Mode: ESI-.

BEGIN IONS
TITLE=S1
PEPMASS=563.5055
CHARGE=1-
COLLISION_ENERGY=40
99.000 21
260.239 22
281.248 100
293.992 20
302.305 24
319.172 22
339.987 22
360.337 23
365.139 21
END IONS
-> Ion formula probably C36H67O4-. Some main peaks are unassigned, so the spectrum may be mixed. Retention 15.1 min.

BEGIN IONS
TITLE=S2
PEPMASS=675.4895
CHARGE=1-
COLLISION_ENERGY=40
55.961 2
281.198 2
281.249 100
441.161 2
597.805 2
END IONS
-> Candidate ion formulas, none certain: C37H73O6P2-, score 0.42. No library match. Retention 15.1 min.

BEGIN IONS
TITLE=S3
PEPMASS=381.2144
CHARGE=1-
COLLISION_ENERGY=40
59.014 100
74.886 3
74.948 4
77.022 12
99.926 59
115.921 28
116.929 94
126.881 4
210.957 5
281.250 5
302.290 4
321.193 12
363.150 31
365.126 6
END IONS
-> Mass differences fit C2H4O2 to 321.193. Ion formula probably C17H33O9-. This scan alone may not settle the call. Retention 15.1 min.

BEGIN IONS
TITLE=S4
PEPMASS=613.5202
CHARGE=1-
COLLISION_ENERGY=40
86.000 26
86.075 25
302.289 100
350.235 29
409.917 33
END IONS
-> Ion formula probably C40H69O4-. This scan alone may not settle the call. Some main peaks are unassigned, so the spectrum may be mixed. Retention 15.2 min.

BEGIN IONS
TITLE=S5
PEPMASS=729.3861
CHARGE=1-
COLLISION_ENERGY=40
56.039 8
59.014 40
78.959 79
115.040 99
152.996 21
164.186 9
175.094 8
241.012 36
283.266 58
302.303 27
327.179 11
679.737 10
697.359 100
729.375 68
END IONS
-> Mass differences fit CH4O to 697.359. Candidate ion formulas, none certain: C34H58N4O11P-, score 0.10. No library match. Retention 15.2 min.

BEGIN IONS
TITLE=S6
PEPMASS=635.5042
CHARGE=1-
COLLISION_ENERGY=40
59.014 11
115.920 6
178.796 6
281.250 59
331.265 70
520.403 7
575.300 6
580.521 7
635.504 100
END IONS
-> Ion formula probably C40H68NaO4-. Another ion of the same compound would help confirm this. Retention 15.2 min.

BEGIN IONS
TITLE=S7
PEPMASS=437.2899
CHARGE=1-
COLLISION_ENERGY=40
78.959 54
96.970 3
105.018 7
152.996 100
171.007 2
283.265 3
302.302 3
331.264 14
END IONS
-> Ion formula probably C23H42NaO6-. Another ion of the same compound would help confirm this. Retention 15.2 min.

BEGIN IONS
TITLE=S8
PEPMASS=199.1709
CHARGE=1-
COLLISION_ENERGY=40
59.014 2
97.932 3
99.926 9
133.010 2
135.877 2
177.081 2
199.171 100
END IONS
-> Ion formula C12H23O2-; adduct and structure open. Retention 15.2 min.

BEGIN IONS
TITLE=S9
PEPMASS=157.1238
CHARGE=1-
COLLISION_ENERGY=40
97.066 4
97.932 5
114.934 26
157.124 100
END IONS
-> Ion C9H17O2-, likely [M-H]- of C9H18O2; structure open. Retention 15.2 min.

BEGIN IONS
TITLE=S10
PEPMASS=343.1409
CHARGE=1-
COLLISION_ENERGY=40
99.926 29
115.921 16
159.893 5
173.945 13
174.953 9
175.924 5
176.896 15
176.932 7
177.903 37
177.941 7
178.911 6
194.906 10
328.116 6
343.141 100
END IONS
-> Likely metal adduct ion. May be an in-source fragment. Retention 15.2 min.

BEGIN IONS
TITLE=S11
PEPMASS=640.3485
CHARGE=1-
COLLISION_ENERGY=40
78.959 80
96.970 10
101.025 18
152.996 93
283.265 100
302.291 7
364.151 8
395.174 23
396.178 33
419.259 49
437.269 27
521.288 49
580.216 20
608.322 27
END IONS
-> Mass differences fit CH4O to 608.322, C8H13NO5 to 437.269. Fragments: 283.265 C18H35O2-, 152.996 C3H6O5P-. Tentatively the lipid PS 21:0 (C27H52NO10P, [M+CH3COO]-). Retention 15.2 min.

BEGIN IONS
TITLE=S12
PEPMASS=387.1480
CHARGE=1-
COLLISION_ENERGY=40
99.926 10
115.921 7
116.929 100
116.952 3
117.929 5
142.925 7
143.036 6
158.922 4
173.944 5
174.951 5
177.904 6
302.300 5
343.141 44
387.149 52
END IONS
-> Reads as iron adduct ion (FeC17H31O6-). Retention 15.2 min.

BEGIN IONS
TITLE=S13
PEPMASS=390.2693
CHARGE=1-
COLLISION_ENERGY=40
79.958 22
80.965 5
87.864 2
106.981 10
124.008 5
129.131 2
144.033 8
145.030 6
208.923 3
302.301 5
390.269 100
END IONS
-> Tentatively Tau-C18:0, CCCCCCCCCCCCCCCCCC(=O)NCCS(=O)(=O)O or a related isomer (C20H41NO4S, [M-H]-). Likely class: Fatty Acyls. Retention 15.2 min.
Candidates for C20H41NO4S [M-H]-, with the chance of each: Tau-C18:0, CCCCCCCCCCCCCCCCCC(=O)NCCS(=O)(=O)O: 0.66; other: 0.34

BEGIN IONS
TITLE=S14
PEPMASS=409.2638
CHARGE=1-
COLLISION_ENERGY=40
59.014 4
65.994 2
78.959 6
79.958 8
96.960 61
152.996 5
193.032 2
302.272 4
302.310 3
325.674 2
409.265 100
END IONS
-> Candidate ion formulas, none certain: C20H41O6S-, score 0.37. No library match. Retention 15.2 min.

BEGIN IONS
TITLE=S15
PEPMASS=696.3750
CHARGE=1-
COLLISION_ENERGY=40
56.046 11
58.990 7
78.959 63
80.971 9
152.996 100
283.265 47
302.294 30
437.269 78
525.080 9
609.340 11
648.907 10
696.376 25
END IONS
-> Ion formula probably C32H59NO13P-. Another ion of the same compound would help confirm this. Retention 15.2 min.

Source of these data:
Mass spectrometer: Thermo Q Exactive HF hybrid Orbitrap
Run type: pooled QC
Sample metadata: chromatography: Reversed phase; Thermo Hypersil GOLD aQ (100 x 2.1mm,1.9um); material: Brain cortex
Data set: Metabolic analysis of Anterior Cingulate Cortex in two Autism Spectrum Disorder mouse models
